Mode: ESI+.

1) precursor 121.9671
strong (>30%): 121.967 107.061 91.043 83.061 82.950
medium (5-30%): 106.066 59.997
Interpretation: Unassigned. RT 14.0 min.

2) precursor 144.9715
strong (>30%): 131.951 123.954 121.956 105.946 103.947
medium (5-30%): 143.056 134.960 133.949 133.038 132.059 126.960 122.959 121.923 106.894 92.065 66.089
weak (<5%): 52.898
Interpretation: Reads as inorganic or metal-containing ion. (p = 0.80). RT 13.7 min.

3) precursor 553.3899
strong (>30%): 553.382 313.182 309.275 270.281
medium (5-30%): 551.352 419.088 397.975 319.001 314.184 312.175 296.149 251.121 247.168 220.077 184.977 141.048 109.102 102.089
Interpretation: Best ion formula, uncertain: C30H58NaO5S+. This scan alone may not settle the call. RT 10.4 min.

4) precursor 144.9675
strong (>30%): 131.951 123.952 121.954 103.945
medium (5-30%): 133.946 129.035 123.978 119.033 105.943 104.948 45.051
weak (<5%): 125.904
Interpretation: Reads as inorganic or metal-containing ion. (p = 0.80). RT 12.1 min.

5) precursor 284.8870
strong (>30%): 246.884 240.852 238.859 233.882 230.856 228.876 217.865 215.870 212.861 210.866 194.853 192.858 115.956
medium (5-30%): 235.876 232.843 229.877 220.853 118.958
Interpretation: Precursor loses 3 H2O to 230.856. RT 13.5 min.

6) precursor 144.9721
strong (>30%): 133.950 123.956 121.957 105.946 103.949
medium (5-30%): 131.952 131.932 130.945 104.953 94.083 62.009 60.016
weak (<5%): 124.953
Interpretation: Reads as inorganic or metal-containing ion. (p = 0.80). RT 11.6 min.

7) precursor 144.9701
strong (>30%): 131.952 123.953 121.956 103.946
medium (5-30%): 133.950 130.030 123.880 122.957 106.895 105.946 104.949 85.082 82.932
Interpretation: Reads as inorganic or metal-containing ion. (p = 0.80). RT 13.2 min.

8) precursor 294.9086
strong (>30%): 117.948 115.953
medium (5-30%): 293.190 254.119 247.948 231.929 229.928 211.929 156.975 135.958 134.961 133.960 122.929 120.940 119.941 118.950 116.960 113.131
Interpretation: Unknown. RT 12.5 min.

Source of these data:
Organism or sample type: Homo sapiens
MS platform: maXis
Preparation in this study: Breast milk extracted with different solvents; C18 reversed-phase UHPLC, Bruker maXis Impact, positive mode LC-MS/MS.
Method: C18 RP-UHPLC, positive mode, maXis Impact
Material: breast milk
Dataset: Breast Milk metabolomics - Solvent Screen
Accession: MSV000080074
